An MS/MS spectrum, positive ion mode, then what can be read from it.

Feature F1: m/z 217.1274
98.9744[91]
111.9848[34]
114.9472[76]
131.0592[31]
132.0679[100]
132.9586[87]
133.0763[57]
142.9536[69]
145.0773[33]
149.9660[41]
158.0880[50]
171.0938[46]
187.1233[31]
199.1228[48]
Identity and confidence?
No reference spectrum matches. No confident formula. RT 207 s.

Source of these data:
Acquired on: impact
Study design: Marine sea surface water and sea spray aerosol samples were collected over a period of weeks in a mesocosm-type study (CAICE). Surface water was extracted on C18 or carbon (CARB) solid-phase filters and compared with aerosol samples by LC-MS.
Preparation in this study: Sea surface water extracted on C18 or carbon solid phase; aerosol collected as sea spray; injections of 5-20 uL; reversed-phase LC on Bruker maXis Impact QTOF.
Material: sea spray aerosol
Method: injection 10 uL
Extract: aerosol headspace collection
Study: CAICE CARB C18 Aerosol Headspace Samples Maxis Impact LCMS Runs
Tags: CAICE
Accession: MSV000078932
